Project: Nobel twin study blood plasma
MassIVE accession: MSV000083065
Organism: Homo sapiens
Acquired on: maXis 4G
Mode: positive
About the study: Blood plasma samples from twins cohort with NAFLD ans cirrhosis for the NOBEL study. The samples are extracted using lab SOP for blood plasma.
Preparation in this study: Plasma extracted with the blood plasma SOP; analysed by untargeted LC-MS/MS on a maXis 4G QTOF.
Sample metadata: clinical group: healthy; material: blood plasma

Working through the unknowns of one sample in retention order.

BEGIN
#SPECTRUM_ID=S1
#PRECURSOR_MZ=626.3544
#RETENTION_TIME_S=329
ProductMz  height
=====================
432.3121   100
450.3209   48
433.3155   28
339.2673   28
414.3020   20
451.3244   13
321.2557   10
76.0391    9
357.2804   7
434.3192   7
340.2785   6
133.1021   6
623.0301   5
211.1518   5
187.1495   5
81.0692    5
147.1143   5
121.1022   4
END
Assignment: [M+H]+ of C32H51NO11; a weak lead is Glycochenodeoxycholic acid 3-glucuronide, CC(CCC(=O)NCC(=O)O)C1CCC2C3C(O)CC4CC(OC5OC(C(=O)O)C(O)C(O)C5O)CCC4(C)C3CCC12C or something close to it. Class: Steroids and steroid derivatives.
Possible structures for C32H51NO11 [M+H]+ (probability): Glycochenodeoxycholic acid 3-glucuronide, CC(CCC(=O)NCC(=O)O)C1CCC2C3C(O)CC4CC(OC5OC(C(=O)O)C(O)C(O)C5O)CCC4(C)C3CCC12C (7%) | CC(CCC(=O)NCC(=O)O)C1CCC2C3CCC4CC(OC5OC(C(=O)O)C(O)C(O)C5O)CCC4(C)C3CC(O)C12C (in silico) (4%) | not listed (89%)
Assigned peaks: 76.0391 C2H6NO2+ | 81.0692 C6H9+ | 133.1021 C10H13+ | 339.2673 C24H35O+ | 432.3121 C26H42NO4+ (loss of C6H10O7) | 450.3209 C26H44NO5+ (loss of C6H8O6)

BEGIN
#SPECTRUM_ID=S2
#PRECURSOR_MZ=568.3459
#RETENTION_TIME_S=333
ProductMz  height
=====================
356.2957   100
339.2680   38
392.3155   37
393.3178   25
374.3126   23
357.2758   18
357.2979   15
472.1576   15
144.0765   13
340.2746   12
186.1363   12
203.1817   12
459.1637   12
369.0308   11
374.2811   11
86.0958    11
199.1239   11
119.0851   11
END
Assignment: Best ion formula, uncertain: C30H50NO9+. This scan alone may not settle the call.

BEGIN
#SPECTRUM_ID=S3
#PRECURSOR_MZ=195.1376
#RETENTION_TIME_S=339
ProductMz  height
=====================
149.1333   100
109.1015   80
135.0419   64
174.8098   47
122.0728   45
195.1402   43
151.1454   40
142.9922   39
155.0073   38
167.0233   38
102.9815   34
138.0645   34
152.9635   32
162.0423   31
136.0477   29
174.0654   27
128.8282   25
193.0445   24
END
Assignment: Ion formula C12H19O2+; adduct and structure open. This scan alone may not settle the call.

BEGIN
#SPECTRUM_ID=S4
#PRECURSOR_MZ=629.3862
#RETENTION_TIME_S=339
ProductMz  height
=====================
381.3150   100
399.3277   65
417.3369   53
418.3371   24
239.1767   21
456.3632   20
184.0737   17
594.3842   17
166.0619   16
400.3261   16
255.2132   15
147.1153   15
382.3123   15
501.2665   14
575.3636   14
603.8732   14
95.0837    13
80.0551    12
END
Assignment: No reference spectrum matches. No formula scored well.

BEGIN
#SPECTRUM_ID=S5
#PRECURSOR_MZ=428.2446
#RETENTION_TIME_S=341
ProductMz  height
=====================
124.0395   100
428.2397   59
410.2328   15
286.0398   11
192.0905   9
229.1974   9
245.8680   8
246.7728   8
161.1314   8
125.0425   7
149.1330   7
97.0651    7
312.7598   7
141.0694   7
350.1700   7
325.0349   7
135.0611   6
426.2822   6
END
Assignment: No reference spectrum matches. Ranked ion formulas (unconfirmed): C25H34NO5+ 0.40. Precursor loses H2O to 410.2328. By mass alone: 149.1330 C11H17+, 141.0694 C11H9+, 124.0395 C6H6NO2+, 97.0651 C6H9O+.

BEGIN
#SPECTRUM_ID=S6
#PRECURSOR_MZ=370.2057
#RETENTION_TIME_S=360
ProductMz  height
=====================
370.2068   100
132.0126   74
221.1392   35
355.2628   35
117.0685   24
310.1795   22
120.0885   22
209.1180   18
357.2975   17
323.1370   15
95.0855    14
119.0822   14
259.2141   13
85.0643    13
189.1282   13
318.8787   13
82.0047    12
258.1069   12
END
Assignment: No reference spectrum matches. No formula scored well. By mass alone: 95.0855 C7H11+, 85.0643 C5H9O+.

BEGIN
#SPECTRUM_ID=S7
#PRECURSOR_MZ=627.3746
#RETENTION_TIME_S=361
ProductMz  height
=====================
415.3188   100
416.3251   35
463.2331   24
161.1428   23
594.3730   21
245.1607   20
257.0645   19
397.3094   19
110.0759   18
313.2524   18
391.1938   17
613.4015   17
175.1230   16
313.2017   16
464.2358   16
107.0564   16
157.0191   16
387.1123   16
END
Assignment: Ion formula C33H55O11+; adduct and structure open. This scan alone may not settle the call. Some main peaks are unassigned, so the spectrum may be mixed.

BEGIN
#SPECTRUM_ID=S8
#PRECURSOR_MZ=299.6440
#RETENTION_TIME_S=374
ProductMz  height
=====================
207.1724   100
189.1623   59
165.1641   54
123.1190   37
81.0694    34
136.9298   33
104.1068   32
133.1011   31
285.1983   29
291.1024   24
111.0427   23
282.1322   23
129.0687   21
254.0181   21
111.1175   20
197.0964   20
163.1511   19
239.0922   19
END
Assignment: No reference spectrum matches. No formula scored well. By mass alone: 81.0694 C6H9+.

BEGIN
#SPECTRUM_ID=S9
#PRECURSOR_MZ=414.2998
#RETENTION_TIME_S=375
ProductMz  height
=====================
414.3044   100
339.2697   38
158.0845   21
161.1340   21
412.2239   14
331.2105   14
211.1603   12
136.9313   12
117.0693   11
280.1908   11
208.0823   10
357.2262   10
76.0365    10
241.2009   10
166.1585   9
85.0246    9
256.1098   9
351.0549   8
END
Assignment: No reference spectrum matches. No formula scored well. By mass alone: 166.1585 C11H20N+.

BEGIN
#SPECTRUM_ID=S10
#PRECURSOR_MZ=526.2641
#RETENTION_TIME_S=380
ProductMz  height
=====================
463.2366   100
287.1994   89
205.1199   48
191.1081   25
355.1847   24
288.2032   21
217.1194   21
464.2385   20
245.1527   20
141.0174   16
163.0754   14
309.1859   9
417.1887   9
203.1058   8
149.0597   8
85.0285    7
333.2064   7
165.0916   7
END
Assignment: Ion formula C26H40NO10+; adduct and structure open.

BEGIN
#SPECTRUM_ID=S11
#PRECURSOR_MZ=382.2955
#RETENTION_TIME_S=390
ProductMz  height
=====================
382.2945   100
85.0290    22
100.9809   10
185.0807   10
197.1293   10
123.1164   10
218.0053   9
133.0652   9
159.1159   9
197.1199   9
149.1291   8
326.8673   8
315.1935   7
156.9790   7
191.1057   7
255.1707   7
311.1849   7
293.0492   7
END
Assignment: Best ion formula, uncertain: C22H40NO4+.

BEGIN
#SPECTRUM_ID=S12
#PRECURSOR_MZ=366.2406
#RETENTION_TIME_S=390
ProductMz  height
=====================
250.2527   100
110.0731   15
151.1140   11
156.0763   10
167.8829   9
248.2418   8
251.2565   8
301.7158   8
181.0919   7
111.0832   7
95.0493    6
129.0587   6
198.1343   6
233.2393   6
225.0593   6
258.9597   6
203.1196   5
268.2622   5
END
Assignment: Best ion formula, uncertain: C17H37NO5P+.

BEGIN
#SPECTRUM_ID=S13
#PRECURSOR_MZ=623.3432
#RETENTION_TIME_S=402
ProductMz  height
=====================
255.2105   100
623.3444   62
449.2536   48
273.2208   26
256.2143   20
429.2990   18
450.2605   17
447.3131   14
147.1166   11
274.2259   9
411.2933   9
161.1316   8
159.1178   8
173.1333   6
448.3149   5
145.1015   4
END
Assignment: Likely formula C33H50O11 ([M+H]+, ion C33H51O11+). Class: Steroids and steroid derivatives.
Possible structures for C33H50O11 [M+H]+ (probability): CC1C2C(CC3C4CCC5CC(OC6OC(C(=O)O)C(O)C(O)C6O)CCC5(C)C4CCC32C)OC12CCC(C(=O)O)CO2 (in silico) (12%) | not listed (88%)
Assigned peaks: 145.1015 C11H13+ | 147.1166 C11H15+ | 159.1178 C12H15+ | 161.1316 C12H17+ | 173.1333 C13H17+ | 255.2105 C19H27+ | 273.2208 C19H29O+ | 429.2990 C27H41O4+ (loss of C6H10O7) | 449.2536 C25H37O7+ (loss of C8H14O4) | 450.2605 C25H38O7+• | 623.3444 precursor

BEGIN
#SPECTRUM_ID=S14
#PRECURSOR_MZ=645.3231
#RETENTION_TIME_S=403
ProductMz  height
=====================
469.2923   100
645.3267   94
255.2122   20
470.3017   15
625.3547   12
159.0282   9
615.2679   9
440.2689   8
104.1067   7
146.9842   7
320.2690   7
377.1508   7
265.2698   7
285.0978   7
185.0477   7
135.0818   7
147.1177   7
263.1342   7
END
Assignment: Ion formula C33H50NaO11+; adduct and structure open. This scan alone may not settle the call.
Assigned peaks: 147.1177 C11H15+ | 159.0282 C6H7O5+ | 469.2923 C27H42NaO5+ (loss of C6H8O6) | 645.3267 precursor

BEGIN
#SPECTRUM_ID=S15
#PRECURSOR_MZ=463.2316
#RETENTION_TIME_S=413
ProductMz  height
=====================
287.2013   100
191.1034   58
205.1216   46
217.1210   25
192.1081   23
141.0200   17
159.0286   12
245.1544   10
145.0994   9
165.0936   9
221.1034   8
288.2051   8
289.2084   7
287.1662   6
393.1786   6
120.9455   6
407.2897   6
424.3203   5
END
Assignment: Best ion formula, uncertain: C25H35O8+. This scan alone may not settle the call.
Assigned peaks: 159.0286 C6H7O5+ | 205.1216 C13H17O2+ | 245.1544 C16H21O2+ | 287.2013 C19H27O2+ (loss of C6H8O6)

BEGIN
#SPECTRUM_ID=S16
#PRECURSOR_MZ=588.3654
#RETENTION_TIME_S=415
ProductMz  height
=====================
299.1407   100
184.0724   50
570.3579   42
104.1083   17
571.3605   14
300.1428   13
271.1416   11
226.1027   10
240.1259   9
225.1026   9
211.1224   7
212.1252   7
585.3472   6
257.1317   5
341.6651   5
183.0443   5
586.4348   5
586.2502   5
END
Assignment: Ion formula C30H55NO8P+; adduct and structure open. Class: Glycerophospholipids. This scan alone may not settle the call.
Assigned peaks: 183.0443 C12H7O2+ | 184.0724 C5H15NO4P+ | 257.1317 C20H17+ | 271.1416 C13H21NO5+• | 299.1407 C15H24O4P+

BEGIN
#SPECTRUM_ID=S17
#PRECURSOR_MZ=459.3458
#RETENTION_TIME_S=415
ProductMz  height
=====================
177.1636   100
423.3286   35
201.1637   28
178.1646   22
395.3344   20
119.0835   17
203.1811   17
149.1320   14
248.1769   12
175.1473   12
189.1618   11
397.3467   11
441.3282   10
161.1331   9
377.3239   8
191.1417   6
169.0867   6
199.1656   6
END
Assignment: Best ion formula, uncertain: C29H47O4+.
Assigned peaks: 149.1320 C11H17+ | 161.1331 C12H17+ | 169.0867 C9H13O3+ | 175.1473 C13H19+ | 177.1636 C13H21+ | 201.1637 C15H21+ | 248.1769 C16H24O2+• | 397.3467 C28H45O+ (loss of CH2O3)

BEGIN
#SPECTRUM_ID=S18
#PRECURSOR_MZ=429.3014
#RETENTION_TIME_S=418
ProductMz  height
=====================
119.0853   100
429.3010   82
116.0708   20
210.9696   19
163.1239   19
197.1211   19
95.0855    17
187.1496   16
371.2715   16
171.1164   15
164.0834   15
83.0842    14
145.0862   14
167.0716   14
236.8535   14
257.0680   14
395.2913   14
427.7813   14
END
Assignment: Best ion formula, uncertain: C27H41O4+. This scan alone may not settle the call.

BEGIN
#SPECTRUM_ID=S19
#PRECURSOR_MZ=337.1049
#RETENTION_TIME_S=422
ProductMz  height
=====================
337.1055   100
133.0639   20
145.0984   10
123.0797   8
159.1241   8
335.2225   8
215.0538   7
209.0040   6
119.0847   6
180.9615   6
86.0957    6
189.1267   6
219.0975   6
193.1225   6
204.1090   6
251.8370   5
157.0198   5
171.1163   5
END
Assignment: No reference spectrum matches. No formula scored well. By mass alone: 171.1163 C13H15+.

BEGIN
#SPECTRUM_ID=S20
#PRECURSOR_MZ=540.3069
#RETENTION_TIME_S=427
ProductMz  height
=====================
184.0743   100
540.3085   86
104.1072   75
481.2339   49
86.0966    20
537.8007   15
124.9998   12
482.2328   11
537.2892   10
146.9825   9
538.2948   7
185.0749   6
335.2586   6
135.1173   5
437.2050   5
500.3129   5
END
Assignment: Ion formula C26H48NNaO7P+; adduct and structure open. Class: Glycerophospholipids. This ion alone may not settle the call.
Assigned peaks: 86.0966 C5H12N+ | 104.1072 C5H14NO+ | 135.1173 C10H15+ | 146.9825 C2H5NaO4P+ | 335.2586 C21H35O3+ | 437.2050 C21H35NaO6P+ (loss of C5H13NO) | 481.2339 C23H39NaO7P+ (loss of C3H9N) | 500.3129 C26H47NO6P+ (loss of HNaO) | 540.3085 precursor

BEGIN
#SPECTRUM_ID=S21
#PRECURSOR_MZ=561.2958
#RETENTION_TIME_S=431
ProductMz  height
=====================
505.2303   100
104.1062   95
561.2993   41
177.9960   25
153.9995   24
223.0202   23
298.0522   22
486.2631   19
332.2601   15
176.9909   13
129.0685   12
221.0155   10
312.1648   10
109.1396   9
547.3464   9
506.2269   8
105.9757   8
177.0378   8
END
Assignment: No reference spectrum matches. No formula scored well. Precursor loses C2H5NO2 to 486.2631.

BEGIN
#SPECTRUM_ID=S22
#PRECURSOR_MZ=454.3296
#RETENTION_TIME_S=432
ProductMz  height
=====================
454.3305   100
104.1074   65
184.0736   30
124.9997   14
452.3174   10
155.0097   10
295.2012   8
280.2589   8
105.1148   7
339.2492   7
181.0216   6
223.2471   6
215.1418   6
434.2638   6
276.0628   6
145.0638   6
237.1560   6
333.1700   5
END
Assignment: Tentatively the lipid LPC O-14:0 (C22H48NO6P, [M+H]+).
Assigned peaks: 104.1074 C5H14NO+ | 124.9997 C2H6O4P+ | 145.0638 C10H9O+ | 155.0097 C3H8O5P+ | 184.0736 C5H15NO4P+ | 454.3305 precursor

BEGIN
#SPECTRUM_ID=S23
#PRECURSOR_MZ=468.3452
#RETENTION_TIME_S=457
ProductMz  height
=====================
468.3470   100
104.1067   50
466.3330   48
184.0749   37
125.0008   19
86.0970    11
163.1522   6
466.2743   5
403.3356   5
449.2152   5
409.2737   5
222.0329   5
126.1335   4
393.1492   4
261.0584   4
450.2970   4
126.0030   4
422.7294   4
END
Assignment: Probably LPC O-15:0, C23H50NO6P, as [M+H]+.

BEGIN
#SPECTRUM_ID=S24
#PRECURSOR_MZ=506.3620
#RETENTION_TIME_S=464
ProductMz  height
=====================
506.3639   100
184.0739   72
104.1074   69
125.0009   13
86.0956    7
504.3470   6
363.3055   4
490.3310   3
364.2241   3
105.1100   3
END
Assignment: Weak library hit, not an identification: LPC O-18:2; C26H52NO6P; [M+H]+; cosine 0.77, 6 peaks. No formula scored well. By mass alone: 104.1074 C5H14NO+.

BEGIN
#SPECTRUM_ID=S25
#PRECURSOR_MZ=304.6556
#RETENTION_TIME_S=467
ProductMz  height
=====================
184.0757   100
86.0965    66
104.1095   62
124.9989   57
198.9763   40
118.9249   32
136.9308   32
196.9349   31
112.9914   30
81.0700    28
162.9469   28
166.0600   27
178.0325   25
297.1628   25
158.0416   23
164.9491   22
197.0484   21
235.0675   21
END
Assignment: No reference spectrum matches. No formula scored well. By mass alone: 86.0965 C5H12N+, 81.0700 C6H9+.
